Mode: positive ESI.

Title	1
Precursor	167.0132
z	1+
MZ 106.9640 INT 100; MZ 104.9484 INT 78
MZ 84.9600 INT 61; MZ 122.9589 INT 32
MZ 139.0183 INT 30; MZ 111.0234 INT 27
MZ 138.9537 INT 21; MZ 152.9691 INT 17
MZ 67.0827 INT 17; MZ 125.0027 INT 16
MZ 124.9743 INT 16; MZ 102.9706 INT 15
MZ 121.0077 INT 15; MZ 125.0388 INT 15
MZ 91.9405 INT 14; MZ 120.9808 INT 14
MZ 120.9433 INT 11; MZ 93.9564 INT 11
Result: Reads as inorganic or metal-containing ion. Estimated probability 0.80. Observed at 27.9 min.

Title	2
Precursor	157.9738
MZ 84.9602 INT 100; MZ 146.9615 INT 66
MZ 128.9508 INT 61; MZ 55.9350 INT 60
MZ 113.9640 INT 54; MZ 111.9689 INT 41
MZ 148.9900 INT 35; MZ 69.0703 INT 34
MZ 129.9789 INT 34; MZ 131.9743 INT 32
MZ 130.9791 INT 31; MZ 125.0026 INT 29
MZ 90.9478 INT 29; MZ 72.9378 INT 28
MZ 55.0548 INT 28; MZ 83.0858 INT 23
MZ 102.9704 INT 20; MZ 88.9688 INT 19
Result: Reads as inorganic or metal-containing ion. Estimated probability 0.65. Observed at 28.4 min.

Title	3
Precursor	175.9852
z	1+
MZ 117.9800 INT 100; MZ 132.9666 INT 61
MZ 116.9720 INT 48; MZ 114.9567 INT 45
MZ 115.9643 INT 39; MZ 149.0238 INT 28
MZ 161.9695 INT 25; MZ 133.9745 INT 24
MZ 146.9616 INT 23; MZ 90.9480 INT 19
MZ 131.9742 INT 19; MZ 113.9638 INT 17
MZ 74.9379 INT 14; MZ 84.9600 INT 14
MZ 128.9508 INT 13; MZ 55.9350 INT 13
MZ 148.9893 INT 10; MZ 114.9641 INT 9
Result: Reads as inorganic or metal-containing ion. Estimated probability 0.80. Observed at 28.5 min.

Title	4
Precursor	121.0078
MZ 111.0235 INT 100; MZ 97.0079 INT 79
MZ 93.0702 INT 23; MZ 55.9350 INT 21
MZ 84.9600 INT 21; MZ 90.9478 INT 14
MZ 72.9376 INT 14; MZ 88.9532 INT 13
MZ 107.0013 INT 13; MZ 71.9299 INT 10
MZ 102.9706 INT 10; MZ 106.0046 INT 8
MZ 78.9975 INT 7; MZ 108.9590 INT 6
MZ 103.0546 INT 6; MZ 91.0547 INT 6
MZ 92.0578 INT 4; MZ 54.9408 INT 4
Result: Reads as calcium adduct ion (CaC4H5N2+). Estimated probability 0.76. Observed at 28.6 min.

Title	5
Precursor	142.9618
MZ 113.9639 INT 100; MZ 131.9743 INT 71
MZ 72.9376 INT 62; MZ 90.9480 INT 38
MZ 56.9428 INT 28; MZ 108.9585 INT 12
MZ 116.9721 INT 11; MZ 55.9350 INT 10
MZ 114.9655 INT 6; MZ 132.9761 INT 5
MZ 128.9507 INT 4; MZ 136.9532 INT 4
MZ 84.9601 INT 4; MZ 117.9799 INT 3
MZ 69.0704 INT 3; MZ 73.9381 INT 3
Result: Reads as inorganic or metal-containing ion. Estimated probability 0.80. Observed at 28.7 min.

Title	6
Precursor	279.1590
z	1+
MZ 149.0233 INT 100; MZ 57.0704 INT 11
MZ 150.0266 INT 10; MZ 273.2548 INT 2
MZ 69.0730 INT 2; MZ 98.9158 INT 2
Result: C16H23O4+; most likely C16H22O4 as [M+H]+. No structure assigned. Estimated probability 1.00. Observed at 29.1 min.
Peak formulas, by exact mass: m/z 149.0233 C8H5O3+ | m/z 57.0704 C4H9+
Possible structures for C16H22O4 [M+H]+ (probability): Dibutyl phthalate, CCCCOC(=O)c1ccccc1C(=O)OCCCC 0.30 | Diisobutyl phthalate, CC(C)COC(=O)c1ccccc1C(=O)OCC(C)C 0.11 | other 0.59

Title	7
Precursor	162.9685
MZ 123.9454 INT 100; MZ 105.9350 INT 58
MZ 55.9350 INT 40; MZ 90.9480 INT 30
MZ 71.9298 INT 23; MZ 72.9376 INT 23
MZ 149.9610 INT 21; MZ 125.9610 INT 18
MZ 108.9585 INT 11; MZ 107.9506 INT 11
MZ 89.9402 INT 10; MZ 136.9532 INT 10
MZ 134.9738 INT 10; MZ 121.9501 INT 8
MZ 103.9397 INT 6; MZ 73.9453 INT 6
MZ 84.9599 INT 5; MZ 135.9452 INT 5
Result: Reads as inorganic or metal-containing ion. Estimated probability 0.80. Observed at 29.4 min.

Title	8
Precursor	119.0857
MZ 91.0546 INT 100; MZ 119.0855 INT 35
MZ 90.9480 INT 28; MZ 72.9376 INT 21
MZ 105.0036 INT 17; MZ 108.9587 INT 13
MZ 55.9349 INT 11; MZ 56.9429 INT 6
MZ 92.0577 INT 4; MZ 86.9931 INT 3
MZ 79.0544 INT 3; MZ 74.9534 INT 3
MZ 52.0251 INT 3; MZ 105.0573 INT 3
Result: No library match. Formula candidates: C9H11+ (27% of fragment height). Losses from the precursor: C2H4 to 91.0546. Low-mass fragments fit 91.0546 C7H7+. Observed at 29.7 min.

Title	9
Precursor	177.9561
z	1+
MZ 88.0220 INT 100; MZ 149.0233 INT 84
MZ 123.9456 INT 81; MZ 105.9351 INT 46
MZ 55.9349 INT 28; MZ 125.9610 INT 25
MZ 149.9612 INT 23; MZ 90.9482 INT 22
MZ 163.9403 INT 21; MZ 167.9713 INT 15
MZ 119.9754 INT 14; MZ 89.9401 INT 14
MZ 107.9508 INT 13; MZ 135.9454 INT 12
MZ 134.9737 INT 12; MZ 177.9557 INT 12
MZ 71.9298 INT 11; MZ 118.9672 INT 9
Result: Reads as inorganic or metal-containing ion. Estimated probability 0.65. Observed at 30.2 min.

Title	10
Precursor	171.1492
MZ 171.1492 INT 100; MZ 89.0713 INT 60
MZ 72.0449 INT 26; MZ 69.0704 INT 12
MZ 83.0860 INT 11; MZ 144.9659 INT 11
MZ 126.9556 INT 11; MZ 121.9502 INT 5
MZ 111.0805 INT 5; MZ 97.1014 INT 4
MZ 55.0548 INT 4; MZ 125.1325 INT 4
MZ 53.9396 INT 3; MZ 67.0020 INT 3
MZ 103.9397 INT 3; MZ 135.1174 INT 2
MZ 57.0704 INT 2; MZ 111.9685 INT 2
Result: C9H19N2O+; most likely C9H18N2O as [M+H]+. No structure assigned. Estimated probability 0.89. Observed at 30.4 min.
Peak formulas, by exact mass: m/z 171.1492 precursor | m/z 111.0805 C7H11O+ loss of C2H8N2 | m/z 97.1014 C7H13+ loss of C2H6N2O | m/z 89.0713 C3H9N2O+ loss of C6H10 | m/z 83.0860 C6H11+ loss of C3H8N2O | m/z 72.0449 C3H6NO+ loss of C6H13N | m/z 69.0704 C5H9+ | m/z 55.0548 C4H7+
Possible structures for C9H18N2O [M+H]+ (probability): 3-Cyclohexyl-1,1-dimethylurea, CN(C)C(=O)NC1CCCCC1 0.48 | other 0.52

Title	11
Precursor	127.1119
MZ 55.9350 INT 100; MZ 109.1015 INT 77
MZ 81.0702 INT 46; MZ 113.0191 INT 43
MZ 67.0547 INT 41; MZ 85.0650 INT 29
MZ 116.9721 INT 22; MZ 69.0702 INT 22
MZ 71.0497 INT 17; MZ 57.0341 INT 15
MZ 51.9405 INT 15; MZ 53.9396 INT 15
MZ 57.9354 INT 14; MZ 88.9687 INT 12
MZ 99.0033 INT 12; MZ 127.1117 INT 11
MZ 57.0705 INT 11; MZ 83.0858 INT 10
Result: C8H15O+; most likely C8H14O as [M+H]+. No structure assigned. Estimated probability 0.89. Observed at 30.8 min.
Peak formulas, by exact mass: m/z 127.1117 precursor | m/z 109.1015 C8H13+ loss of H2O | m/z 85.0650 C5H9O+ loss of C3H6 | m/z 83.0858 C6H11+ loss of C2H4O | m/z 81.0702 C6H9+ loss of C2H6O | m/z 71.0497 C4H7O+ loss of C4H8 | m/z 69.0702 C5H9+ loss of C3H6O | m/z 67.0547 C5H7+ loss of C3H8O | m/z 57.0705 C4H9+ loss of C4H6O | m/z 57.0341 C3H5O+ loss of C5H10
Possible structures for C8H14O [M+H]+ (probability): Oct-1-en-3-one, C=CC(=O)CCCCC 0.28 | 5-Methyl-5-hepten-2-one, CC=C(C)CCC(C)=O 0.07 | 4-methylhept-3-enal, CCCC(C)=CCC=O 0.05 | 2-Propan-2-ylcyclopentan-1-one, CC(C)C1CCCC1=O 0.03 | other 0.57

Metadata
Organism or sample type: Pavona decussata
MS platform: ThermoTM Q-ExactiveTM mass spectrometer
Preparation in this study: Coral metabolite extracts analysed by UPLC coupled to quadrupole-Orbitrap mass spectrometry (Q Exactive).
This injection: material: coral
Title: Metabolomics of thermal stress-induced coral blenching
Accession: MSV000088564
